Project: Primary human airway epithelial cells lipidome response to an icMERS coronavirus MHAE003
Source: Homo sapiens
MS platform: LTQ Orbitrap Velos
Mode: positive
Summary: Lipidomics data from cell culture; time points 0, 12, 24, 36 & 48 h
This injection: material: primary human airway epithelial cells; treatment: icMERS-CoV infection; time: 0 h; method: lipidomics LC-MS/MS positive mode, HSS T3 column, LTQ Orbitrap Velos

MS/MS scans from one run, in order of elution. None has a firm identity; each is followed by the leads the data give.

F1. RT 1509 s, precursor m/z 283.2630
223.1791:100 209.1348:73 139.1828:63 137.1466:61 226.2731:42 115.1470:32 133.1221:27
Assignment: Tentative composition C18H35O2+. Some main peaks are unassigned, so the spectrum may be mixed.

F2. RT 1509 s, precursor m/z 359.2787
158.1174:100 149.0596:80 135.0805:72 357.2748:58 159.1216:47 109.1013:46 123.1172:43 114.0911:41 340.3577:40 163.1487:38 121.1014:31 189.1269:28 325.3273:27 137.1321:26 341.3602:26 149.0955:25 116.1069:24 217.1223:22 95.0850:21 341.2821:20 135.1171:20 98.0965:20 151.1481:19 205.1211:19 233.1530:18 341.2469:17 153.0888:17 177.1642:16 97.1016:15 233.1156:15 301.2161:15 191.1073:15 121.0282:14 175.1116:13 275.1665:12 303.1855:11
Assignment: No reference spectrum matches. No confident formula. Fragments with one fitting formula: 163.1487 C12H19+, 158.1174 C8H16NO2+, 151.1481 C11H19+, 137.1321 C10H17+, 135.1171 C10H15+, 135.0805 C9H11O+, 123.1172 C9H15+, 121.1014 C9H13+, 116.1069 C6H14NO+, 109.1013 C8H13+, 98.0965 C6H12N+, 97.1016 C7H13+, 95.0850 C7H11+.

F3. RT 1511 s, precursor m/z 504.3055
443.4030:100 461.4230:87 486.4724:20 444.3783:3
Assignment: Composition C23H48NNaO7P+; not identified further. A better scan would help confirm this. Some main peaks are unassigned, so the spectrum may be mixed.

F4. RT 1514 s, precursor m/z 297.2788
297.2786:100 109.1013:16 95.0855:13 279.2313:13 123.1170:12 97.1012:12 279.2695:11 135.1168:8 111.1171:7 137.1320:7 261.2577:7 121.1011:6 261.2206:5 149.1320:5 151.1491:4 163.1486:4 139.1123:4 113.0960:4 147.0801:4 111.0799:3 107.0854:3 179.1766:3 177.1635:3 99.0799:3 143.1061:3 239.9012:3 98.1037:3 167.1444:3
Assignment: Likely formula C19H36O2 ([M+H]+, ion C19H37O2+).
Fragment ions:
297.2786 C19H37O2+ (precursor)
261.2577 C19H33+ (2 H2O lost)
163.1486 C12H19+ (C7H18O2 lost)
151.1491 C11H19+ (C8H18O2 lost)
149.1320 C11H17+ (C8H20O2 lost)
143.1061 C8H15O2+ (C11H22 lost)
139.1123 C9H15O+ (C10H22O lost)
137.1320 C10H17+ (C9H20O2 lost)
135.1168 C10H15+ (C9H22O2 lost)
123.1170 C9H15+ (C10H22O2 lost)
121.1011 C9H13+ (C10H24O2 lost)
113.0960 C7H13O+ (C12H24O lost)
111.1171 C8H15+ (C11H22O2 lost)
111.0799 C7H11O+ (C12H26O lost)
109.1013 C8H13+ (C11H24O2 lost)
107.0854 C8H11+ (C11H26O2 lost)
99.0799 C6H11O+ (C13H26O lost)
97.1012 C7H13+
95.0855 C7H11+

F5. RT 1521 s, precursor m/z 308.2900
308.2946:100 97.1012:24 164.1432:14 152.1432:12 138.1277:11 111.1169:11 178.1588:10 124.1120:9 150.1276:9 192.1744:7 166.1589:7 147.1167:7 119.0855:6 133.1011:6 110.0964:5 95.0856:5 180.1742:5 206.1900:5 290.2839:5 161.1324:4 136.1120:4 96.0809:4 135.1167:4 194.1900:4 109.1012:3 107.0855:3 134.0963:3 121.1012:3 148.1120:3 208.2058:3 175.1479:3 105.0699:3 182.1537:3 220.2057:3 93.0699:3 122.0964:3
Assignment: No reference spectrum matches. No confident formula. Fragments with one fitting formula: 107.0855 C8H11+, 105.0699 C8H9+, 97.1012 C7H13+, 96.0809 C6H10N+, 95.0856 C7H11+, 93.0699 C7H9+.

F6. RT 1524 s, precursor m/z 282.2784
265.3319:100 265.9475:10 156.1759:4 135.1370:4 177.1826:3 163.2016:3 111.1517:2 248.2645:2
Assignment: Composition C18H36NO+; not identified further. Some main peaks are unassigned, so the spectrum may be mixed.

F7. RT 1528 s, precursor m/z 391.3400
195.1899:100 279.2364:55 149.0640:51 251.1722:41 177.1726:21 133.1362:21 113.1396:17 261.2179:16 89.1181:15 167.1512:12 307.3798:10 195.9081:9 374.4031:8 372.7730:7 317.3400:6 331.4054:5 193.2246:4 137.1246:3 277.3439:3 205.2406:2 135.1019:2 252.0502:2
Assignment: Composition C22H47O5+; not identified further. A better scan would help confirm this. Some main peaks are unassigned, so the spectrum may be mixed.

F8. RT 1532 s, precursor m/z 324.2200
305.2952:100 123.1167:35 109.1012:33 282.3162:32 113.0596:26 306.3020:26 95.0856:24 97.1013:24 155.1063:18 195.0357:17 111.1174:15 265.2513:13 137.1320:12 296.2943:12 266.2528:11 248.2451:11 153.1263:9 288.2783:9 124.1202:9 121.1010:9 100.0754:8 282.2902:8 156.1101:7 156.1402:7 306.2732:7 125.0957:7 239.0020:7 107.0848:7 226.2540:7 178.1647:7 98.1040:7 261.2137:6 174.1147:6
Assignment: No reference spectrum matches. No confident formula. Fragments with one fitting formula: 137.1320 C10H17+, 123.1167 C9H15+, 121.1010 C9H13+, 113.0596 C6H9O2+, 111.1174 C8H15+, 109.1012 C8H13+, 107.0848 C8H11+, 97.1013 C7H13+, 95.0856 C7H11+.

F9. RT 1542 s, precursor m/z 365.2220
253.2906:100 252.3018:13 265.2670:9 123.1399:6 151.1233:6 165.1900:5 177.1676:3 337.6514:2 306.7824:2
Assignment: Composition C23H29N2O2+; not identified further. A better scan would help confirm this.

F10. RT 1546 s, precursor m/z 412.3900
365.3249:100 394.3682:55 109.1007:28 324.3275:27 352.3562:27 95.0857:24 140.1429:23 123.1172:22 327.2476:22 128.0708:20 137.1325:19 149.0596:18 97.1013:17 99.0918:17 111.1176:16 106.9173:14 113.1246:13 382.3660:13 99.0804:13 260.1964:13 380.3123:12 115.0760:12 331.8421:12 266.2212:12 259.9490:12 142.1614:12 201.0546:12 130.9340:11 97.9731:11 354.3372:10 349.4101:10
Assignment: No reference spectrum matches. No confident formula. Fragments with one fitting formula: 140.1429 C9H18N+, 137.1325 C10H17+, 128.0708 C6H10NO2+, 123.1172 C9H15+, 115.0760 C6H11O2+, 109.1007 C8H13+, 99.0918 C5H11N2+, 99.0804 C6H11O+, 97.1013 C7H13+, 95.0857 C7H11+.

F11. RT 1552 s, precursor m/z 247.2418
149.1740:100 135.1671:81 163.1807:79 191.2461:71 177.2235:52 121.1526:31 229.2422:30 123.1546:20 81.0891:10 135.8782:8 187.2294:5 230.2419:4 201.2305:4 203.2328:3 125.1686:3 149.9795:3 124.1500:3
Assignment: Composition C18H31+; not identified further. A better scan would help confirm this. Some main peaks are unassigned, so the spectrum may be mixed.

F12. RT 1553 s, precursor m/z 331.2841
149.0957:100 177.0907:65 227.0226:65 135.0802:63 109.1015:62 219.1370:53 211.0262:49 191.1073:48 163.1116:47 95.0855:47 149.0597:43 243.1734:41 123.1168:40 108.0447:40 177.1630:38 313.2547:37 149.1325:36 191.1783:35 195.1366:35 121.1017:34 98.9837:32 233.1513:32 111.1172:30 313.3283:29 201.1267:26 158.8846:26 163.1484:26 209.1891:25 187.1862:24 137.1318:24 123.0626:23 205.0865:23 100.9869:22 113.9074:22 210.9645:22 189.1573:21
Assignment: Tentative composition C19H39O4+.

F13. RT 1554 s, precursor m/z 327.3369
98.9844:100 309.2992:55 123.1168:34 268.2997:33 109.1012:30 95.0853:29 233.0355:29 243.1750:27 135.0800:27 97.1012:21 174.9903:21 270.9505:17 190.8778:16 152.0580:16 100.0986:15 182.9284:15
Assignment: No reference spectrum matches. No confident formula. Fragments with one fitting formula: 123.1168 C9H15+, 109.1012 C8H13+, 97.1012 C7H13+, 95.0853 C7H11+.

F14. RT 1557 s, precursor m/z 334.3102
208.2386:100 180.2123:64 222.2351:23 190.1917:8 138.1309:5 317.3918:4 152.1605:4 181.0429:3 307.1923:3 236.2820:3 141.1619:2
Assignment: Composition C22H40NO+; not identified further. A better scan would help confirm this. Some main peaks are unassigned, so the spectrum may be mixed.

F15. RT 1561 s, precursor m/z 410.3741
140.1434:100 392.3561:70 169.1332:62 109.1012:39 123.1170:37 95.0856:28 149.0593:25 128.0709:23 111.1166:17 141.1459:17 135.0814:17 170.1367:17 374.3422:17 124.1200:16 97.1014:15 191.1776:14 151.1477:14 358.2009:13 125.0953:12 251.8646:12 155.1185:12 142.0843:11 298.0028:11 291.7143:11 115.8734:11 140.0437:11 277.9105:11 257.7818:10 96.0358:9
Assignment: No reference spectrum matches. No confident formula. Fragments with one fitting formula: 155.1185 C8H15N2O+, 151.1477 C11H19+, 140.1434 C9H18N+, 128.0709 C6H10NO2+, 123.1170 C9H15+, 111.1166 C8H15+, 109.1012 C8H13+, 97.1014 C7H13+, 95.0856 C7H11+.
